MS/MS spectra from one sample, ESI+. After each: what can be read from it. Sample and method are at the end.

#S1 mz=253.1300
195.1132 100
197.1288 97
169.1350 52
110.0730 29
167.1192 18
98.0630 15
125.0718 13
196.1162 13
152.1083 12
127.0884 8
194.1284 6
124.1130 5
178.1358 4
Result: Peaks explained: 197.1288 C10H17N2O2+, 195.1132 C10H15N2O2+, 169.1350 C9H17N2O+, 167.1192 C9H15N2O+. [M+H]+ of C11H16N4O3; a weak lead is Pro-His, O=C(O)C(Cc1cnc[nH]1)NC(=O)C1CCCN1 or something close to it. (p = 0.51). Eluted at 1.7 min.
Chance of each structure for C11H16N4O3 [M+H]+: Pro-His, O=C(O)C(Cc1cnc[nH]1)NC(=O)C1CCCN1: 39% | Histidylproline, NC(Cc1c[nH]cn1)C(=O)N1CCCC1C(=O)O: 6% | something else: 55%

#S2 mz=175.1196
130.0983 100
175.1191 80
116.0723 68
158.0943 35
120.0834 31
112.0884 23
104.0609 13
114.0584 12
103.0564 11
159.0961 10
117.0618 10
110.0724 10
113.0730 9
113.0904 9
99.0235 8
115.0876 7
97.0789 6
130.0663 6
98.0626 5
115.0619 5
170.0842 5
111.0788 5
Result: Precursor loses NH3 to 158.0943, CH3NO to 130.0983. Tentative composition C6H15N4O2+. Possibly formed in the source. Eluted at 1.2 min.

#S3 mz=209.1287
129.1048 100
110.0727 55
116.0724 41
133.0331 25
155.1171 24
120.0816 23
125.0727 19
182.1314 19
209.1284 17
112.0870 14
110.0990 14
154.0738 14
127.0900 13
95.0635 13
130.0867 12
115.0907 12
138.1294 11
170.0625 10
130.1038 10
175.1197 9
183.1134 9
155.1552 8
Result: Tentative composition C11H17N2O2+. A better scan would help confirm this. Some main peaks are unassigned, so the spectrum may be mixed. Eluted at 1.6 min.

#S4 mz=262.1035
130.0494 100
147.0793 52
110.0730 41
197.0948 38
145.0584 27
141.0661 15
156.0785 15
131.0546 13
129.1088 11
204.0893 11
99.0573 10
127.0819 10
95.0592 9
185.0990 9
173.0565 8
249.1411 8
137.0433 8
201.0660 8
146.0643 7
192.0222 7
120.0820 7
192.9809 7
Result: Likely formula C9H15N3O6 ([M+H]+, ion C9H16N3O6+). A better scan would help confirm this. (p = 0.77). Eluted at 1.5 min.
Chance of each structure for C9H15N3O6 [M+H]+: aspartylglutamine, NC(=O)CCC(NC(=O)C(N)CC(=O)O)C(=O)O: 6% | gamma-Glutamylasparagine, NC(=O)CC(NC(=O)CCC(N)C(=O)O)C(=O)O: 4% | something else: 90%

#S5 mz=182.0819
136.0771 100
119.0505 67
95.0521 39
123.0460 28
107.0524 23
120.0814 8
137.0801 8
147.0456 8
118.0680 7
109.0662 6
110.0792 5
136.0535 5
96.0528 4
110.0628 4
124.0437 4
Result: Precursor loses CH2O2 to 136.0771. Low-mass fragments fit 120.0814 C8H10N+. No confident formula. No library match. Eluted at 1.4 min.

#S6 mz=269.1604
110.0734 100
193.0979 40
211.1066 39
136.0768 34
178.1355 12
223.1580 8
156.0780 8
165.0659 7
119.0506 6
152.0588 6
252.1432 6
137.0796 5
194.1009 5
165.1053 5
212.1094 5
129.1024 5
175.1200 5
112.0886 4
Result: [M+H]+ of C12H20N4O3; a weak lead is Histidinyl-Leucine, CC(C)CC(NC(=O)C(N)Cc1c[nH]cn1)C(=O)O or something close to it. Class: Carboxylic acids and derivatives. (p = 0.56). Eluted at 1.2 min.
Chance of each structure for C12H20N4O3 [M+H]+: Histidinyl-Leucine, CC(C)CC(NC(=O)C(N)Cc1c[nH]cn1)C(=O)O: 23% | Histidinyl-Isoleucine, CCC(C)C(NC(=O)C(N)Cc1c[nH]cn1)C(=O)O: 10% | something else: 67%

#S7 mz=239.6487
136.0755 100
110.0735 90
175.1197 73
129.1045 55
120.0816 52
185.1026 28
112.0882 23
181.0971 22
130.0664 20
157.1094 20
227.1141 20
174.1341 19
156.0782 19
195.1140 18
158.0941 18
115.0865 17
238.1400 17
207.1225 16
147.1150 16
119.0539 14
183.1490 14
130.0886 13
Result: No confident formula. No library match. Eluted at 1.6 min.

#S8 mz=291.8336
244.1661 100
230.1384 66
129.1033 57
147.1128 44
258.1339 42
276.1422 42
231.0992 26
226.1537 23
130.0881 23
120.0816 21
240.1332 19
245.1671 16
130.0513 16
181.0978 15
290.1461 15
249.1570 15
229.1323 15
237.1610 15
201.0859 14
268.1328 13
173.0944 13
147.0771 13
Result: No confident formula. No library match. Eluted at 1.8 min.

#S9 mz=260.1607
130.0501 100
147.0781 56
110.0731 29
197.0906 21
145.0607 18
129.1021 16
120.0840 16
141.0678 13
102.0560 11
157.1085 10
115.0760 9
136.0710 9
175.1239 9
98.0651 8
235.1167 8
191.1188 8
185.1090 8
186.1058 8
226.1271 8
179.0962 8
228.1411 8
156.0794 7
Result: Tentative composition C11H22N3O4+. Possibly formed in the source. (p = 0.58). Eluted at 1.6 min.

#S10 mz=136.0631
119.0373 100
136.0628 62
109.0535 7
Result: Precursor loses NH3 to 119.0373. Candidate ion formulas, none certain: C4H11ClN3+ 0.37. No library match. Eluted at 1.1 min.

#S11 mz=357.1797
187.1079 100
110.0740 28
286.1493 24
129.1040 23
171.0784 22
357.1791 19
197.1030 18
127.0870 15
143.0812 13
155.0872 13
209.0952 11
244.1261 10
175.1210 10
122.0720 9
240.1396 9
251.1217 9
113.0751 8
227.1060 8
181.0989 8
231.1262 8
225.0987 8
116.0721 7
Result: Low-mass fragments fit 143.0812 C6H11N2O2+, 127.0870 C6H11N2O+. No confident formula. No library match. Eluted at 1.6 min.

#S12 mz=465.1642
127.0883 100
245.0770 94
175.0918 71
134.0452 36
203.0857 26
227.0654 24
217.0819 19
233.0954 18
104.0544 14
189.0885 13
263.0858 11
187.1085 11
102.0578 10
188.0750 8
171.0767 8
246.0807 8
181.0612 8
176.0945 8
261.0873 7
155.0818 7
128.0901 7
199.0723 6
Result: Fragment formulas: 245.0770 C9H13N2O6+, 227.0654 C13H11N2S+, 217.0819 C8H13N2O5+, 189.0885 C7H13N2O4+, 187.1085 C8H15N2O3+, 134.0452 C4H8NO4+. Likely formula C17H28N4O9S ([M+H]+, ion C17H29N4O9S+). Class: Polypeptides. (p = 0.99). Eluted at 1.9 min.
Chance of each structure for C17H28N4O9S [M+H]+: CSCCC(NC(=O)C(C)N)C(=O)NC(CCC(=O)O)C(=O)NC(CC(=O)O)C(=O)O (in silico): 22% | something else: 78%

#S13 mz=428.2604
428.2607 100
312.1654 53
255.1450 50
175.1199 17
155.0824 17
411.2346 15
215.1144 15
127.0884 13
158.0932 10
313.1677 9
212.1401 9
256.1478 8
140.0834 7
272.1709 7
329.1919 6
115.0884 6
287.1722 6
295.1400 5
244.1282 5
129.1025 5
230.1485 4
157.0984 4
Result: Precursor loses NH3 to 411.2346. Likely formula C18H33N7O5 ([M+H]+, ion C18H34N7O5+). (p = 0.99). Eluted at 1.2 min.

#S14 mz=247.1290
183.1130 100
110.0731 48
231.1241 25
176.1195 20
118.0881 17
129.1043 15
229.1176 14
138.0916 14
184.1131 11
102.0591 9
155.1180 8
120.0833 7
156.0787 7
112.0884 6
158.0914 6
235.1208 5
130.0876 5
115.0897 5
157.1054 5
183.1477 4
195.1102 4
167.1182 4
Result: Precursor loses CH2O2 + H2O to 183.1130, C5H7NO3 to 118.0881. Likely formula C10H18N2O5 ([M+H]+, ion C10H19N2O5+). A better scan would help confirm this. (p = 0.71). Eluted at 1.6 min.
Chance of each structure for C10H18N2O5 [M+H]+: H-glu-val-oh, CC(C)C(NC(=O)C(N)CCC(=O)O)C(=O)O: 14% | something else: 86%

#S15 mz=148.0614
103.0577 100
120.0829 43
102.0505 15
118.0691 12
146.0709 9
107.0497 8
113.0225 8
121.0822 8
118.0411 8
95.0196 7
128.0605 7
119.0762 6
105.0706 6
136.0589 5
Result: No confident formula. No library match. Eluted at 1.2 min.

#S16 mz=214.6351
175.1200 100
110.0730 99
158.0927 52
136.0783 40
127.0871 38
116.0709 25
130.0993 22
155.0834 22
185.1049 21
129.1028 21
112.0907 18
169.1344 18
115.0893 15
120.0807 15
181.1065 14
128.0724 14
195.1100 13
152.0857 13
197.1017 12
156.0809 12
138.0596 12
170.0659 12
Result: No confident formula. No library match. Eluted at 1.6 min.

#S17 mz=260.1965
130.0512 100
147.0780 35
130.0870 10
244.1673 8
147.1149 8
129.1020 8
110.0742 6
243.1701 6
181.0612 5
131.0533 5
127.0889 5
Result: Likely formula C12H25N3O3 ([M+H]+, ion C12H26N3O3+). A better scan would help confirm this. (p = 0.75). Eluted at 1.2 min.

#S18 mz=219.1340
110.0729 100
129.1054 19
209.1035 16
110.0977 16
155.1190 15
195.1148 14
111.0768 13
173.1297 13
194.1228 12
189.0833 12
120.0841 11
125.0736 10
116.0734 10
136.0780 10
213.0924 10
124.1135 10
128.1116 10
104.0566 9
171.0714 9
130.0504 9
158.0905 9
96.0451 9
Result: Precursor loses CH2O2 to 173.1297, CH2O2 + H2O to 155.1190. Tentative composition C9H19N2O4+. (p = 0.78). Eluted at 1.3 min.

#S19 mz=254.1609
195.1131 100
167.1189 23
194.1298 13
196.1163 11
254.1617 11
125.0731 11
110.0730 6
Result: [M+H]+ of C11H19N5O2; a weak lead is Verpacamide A, NC(N)=NCCCC1NC(=O)C2CCCN2C1=O or something close to it. (p = 0.59). Eluted at 1.3 min.
Chance of each structure for C11H19N5O2 [M+H]+: Verpacamide A, NC(N)=NCCCC1NC(=O)C2CCCN2C1=O: 59% | something else: 41%

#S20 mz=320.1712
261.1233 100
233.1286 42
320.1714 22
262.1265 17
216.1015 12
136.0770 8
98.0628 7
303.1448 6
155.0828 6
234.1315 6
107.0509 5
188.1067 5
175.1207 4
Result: [M+H]+ of C15H21N5O3; a weak lead is N=C(N)NCCCC1NC(=O)C(Cc2ccc(O)cc2)NC1=O or something close to it. (p = 0.67). Eluted at 1.7 min.
Chance of each structure for C15H21N5O3 [M+H]+: N=C(N)NCCCC1NC(=O)C(Cc2ccc(O)cc2)NC1=O: 67% | something else: 33%

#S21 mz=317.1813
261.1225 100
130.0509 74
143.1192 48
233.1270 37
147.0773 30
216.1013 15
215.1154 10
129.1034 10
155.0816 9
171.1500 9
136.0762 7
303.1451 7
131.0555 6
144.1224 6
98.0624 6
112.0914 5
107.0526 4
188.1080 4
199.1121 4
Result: Assigned ions: 143.1192 C7H15N2O+, 130.0509 C5H8NO3+. Likely formula C13H24N4O5 ([M+H]+, ion C13H25N4O5+). (p = 0.77). Eluted at 1.8 min.

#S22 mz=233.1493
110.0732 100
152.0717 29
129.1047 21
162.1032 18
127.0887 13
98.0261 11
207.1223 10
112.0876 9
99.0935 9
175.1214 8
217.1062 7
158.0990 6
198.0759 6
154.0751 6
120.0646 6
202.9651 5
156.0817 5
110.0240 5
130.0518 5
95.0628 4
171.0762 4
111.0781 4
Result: Candidate ion formulas, none certain: C10H21N2O4+ 0.09. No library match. Eluted at 1.3 min.

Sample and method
Instrument: maXis
Sample: medium: BHI liquid medium; run type: medium control; method: C18 reversed phase, ESI positive, maXis Q-TOF
Dataset: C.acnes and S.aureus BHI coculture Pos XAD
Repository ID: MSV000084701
